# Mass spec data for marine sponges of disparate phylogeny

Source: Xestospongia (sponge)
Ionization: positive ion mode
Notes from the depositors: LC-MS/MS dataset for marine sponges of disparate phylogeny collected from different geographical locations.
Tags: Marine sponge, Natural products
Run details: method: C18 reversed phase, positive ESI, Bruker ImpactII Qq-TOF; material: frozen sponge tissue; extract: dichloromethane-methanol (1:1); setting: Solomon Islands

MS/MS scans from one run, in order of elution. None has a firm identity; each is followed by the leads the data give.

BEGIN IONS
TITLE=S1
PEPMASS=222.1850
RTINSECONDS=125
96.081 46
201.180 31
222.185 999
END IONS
C14H24NO+; most likely C14H23NO as [M+H]+. No structure assigned. A better scan would help confirm this. Confidence 0.73.
Peak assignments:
96.081: C6H10N+
222.185: precursor

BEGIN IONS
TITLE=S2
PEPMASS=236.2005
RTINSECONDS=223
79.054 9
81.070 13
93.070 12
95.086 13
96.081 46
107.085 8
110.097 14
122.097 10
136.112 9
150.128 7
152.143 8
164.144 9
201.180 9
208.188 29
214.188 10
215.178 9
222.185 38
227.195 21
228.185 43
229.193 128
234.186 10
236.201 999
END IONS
Tentative composition C15H26NO+.

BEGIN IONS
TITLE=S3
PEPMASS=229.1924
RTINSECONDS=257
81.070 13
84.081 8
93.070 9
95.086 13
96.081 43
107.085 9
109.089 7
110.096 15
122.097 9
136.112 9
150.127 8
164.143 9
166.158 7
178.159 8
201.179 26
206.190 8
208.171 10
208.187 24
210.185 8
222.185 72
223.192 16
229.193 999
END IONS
Small ions: 110.096 C7H12N+, 107.085 C8H11+, 96.081 C6H10N+, 95.086 C7H11+, 93.070 C7H9+, 84.081 C5H10N+, 81.070 C6H9+. Formula: undetermined. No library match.

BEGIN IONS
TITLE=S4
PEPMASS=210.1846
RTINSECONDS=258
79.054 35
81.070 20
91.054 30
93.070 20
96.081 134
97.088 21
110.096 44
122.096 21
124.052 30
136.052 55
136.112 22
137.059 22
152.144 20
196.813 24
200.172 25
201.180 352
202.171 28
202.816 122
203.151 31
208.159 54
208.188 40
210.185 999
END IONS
Tentative composition C13H24NO+.

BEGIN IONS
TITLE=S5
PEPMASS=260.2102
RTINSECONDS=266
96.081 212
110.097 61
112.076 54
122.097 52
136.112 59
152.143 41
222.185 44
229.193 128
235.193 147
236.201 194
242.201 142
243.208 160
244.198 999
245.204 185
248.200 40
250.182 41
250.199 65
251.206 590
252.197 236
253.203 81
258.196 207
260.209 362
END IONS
Mass differences fit H2O to 242.201. Small ions: 136.112 C9H14N+, 122.097 C8H12N+, 110.097 C7H12N+, 96.081 C6H10N+. Formula: undetermined. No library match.

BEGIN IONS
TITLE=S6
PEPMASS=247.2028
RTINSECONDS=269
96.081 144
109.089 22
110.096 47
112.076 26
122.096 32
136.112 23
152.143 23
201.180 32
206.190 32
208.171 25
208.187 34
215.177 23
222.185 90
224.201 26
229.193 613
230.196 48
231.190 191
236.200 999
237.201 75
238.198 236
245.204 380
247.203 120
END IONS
Mass differences fit H2O to 229.193. Formula: undetermined. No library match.

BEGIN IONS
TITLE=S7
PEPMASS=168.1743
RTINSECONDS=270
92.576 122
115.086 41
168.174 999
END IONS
The ion is C11H22N+. A better scan would help confirm this.

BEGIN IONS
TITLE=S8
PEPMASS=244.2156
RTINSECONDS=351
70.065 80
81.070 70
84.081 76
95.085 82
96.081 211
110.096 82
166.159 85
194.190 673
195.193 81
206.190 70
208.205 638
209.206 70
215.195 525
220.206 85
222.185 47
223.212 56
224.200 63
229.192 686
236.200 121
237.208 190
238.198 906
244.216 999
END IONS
Formula: undetermined. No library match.
